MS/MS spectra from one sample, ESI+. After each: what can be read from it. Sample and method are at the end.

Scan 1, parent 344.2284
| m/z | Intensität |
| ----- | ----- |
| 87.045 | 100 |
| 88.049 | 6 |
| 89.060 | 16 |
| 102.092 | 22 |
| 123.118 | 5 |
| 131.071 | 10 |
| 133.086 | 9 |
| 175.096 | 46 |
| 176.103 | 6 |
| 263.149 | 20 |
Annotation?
Low-mass fragments fit 131.071 C6H11O3+, 102.092 C5H12NO+, 89.060 C4H9O2+, 87.045 C4H7O2+. Often a marker: 89.060 (polyethylene glycol unit); isomers are possible. No formula scored well. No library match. Retention time: 1.2 min.

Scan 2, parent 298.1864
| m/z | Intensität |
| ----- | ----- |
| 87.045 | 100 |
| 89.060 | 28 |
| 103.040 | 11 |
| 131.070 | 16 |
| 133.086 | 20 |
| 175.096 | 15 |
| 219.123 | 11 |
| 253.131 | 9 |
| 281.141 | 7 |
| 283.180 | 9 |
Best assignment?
Likely formula C12H24O7 ([M+NH4]+, ion C12H28NO7+). This scan alone may not settle the call. Retention time: 1.2 min.
Peaks: 87.045 C4H7O2+ | 89.060 C4H9O2+ | 131.070 C6H11O3+ | 219.123 C10H19O5+ (loss of C2H9NO2)
Candidates for C12H24O7 [M+NH4]+, with the chance of each: 43% CCOC(=O)COCCOCCOCCOCCO | 57% not listed

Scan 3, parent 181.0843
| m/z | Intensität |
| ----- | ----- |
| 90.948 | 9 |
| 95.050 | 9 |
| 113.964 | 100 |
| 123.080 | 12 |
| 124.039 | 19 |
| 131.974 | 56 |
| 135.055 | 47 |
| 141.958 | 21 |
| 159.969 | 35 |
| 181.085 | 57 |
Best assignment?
Likely inorganic or metal-containing ion. This scan alone may not settle the call. Retention time: 1.2 min.

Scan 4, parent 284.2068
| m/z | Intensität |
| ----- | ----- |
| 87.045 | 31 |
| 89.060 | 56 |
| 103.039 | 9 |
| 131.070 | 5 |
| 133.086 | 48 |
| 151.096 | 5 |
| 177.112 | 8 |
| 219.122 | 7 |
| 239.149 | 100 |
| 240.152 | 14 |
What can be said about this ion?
Tentatively 3,6,9,12,15-Pentaoxaheptadecan-1-ol, CCOCCOCCOCCOCCOCCO (C12H26O6, [M+NH4]+). Likely class: Organooxygen compounds. Retention time: 1.2 min.
Peaks: 87.045 C4H7O2+ | 89.060 C4H9O2+ | 103.039 C4H7O3+ | 131.070 C6H11O3+ | 151.096 C6H15O4+ | 239.149 C10H23O6+ (loss of C2H7N)
Candidates for C12H26O6 [M+NH4]+, with the chance of each: 53% 3,6,9,12,15-Pentaoxaheptadecan-1-ol, CCOCCOCCOCCOCCOCCO | 47% not listed

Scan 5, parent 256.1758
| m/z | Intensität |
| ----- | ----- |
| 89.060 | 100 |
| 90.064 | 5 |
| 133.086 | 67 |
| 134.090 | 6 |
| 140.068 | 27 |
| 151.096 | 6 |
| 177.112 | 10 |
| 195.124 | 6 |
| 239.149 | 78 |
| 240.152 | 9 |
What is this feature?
[M+NH4]+ of C10H22O6, probably pentaethylene glycol, OCCOCCOCCOCCOCCO. Likely class: Organooxygen compounds. Retention time: 1.2 min.
Peaks: 89.060 C4H9O2+ | 151.096 C6H15O4+ | 195.124 C8H19O5+ (loss of C2H7NO) | 239.149 C10H23O6+ (loss of NH3)
Candidates for C10H22O6 [M+NH4]+, with the chance of each: 81% pentaethylene glycol, OCCOCCOCCOCCOCCO | 19% not listed

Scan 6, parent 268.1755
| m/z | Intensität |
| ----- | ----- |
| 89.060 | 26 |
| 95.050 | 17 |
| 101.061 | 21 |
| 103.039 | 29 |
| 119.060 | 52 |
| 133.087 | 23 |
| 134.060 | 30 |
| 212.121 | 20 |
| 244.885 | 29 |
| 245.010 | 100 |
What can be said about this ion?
Ion formula probably C11H26NO6+. This scan alone may not settle the call. Retention time: 1.3 min.

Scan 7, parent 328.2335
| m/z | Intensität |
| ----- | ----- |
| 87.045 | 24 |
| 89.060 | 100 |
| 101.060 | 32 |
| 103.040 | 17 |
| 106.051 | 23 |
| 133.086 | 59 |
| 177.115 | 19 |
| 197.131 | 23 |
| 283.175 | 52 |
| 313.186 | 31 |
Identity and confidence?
Likely formula C14H30O7 ([M+NH4]+, ion C14H34NO7+). This scan alone may not settle the call. Retention time: 1.3 min.
Peaks: 89.060 C4H9O2+ | 101.060 C5H9O2+ | 283.175 C12H27O7+ (loss of C2H7N)

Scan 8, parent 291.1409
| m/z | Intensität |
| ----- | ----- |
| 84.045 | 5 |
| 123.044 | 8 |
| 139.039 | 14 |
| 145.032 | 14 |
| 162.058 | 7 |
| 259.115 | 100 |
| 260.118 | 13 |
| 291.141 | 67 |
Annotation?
Mass differences fit CH4O to 259.115. Low-mass fragments fit 123.044 C7H7O2+, 84.045 C4H6NO+. Candidate ion formulas, none certain: C17H23O2S+ 0.16. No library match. Retention time: 1.3 min.

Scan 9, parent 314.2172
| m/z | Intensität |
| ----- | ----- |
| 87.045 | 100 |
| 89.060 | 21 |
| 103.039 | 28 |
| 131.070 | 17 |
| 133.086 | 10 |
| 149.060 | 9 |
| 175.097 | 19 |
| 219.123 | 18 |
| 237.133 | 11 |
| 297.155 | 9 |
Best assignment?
Likely magnesium adduct ion: MgC13H30N4O3+. Retention time: 1.3 min.

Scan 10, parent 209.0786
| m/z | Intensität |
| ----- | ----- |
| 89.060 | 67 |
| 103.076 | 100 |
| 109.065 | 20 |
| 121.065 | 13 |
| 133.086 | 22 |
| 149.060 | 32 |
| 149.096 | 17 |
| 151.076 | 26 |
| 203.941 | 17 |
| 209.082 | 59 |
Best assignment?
Low-mass fragments fit 109.065 C7H9O+, 103.076 C5H11O2+, 89.060 C4H9O2+. Often a marker: 89.060 (polyethylene glycol unit); isomers are possible. No formula scored well. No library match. Retention time: 1.3 min.

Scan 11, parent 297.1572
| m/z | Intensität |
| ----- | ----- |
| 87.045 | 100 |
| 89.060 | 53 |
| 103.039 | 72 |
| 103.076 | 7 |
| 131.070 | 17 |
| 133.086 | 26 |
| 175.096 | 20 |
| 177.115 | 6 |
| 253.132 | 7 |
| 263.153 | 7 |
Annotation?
Likely magnesium adduct ion: MgC17H23NO2+. Retention time: 1.3 min.

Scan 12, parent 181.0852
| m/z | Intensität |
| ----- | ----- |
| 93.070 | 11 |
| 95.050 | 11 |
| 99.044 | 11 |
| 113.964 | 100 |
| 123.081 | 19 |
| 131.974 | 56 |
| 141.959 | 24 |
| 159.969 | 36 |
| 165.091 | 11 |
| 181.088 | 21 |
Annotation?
Ion formula probably C10H13O3+. Much of the strong signal is not assigned to this ion. Retention time: 1.3 min.

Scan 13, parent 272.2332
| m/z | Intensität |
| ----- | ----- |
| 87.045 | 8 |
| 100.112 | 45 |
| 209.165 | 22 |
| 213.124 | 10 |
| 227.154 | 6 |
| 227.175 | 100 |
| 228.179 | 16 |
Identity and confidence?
Mass differences fit C2H7N to 227.175. Low-mass fragments fit 100.112 C6H14N+. Candidate ion formulas, none certain: C14H30N3O2+ 0.13. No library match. Retention time: 1.3 min.

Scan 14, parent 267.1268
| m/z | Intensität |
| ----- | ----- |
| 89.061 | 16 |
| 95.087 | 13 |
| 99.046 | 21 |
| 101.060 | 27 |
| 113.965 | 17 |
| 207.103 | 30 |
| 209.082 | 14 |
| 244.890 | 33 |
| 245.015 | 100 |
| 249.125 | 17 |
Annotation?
Low-mass fragments fit 101.060 C5H9O2+. No formula scored well. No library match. Retention time: 1.4 min.

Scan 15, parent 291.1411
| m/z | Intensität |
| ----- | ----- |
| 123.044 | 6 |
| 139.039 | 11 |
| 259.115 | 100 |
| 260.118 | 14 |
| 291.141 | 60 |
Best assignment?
Mass differences fit CH4O to 259.115. Low-mass fragments fit 123.044 C7H7O2+. Candidate ion formulas, none certain: C11H24NaO7+ 0.47; C17H23O2S+ 0.12. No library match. Retention time: 1.4 min.

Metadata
Source: Homo sapiens
Instrument: Q Exactive
Preparation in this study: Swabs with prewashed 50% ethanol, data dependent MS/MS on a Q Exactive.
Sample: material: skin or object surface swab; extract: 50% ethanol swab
Dataset: MS Group 4 Person 4.1 through 4.4
Repository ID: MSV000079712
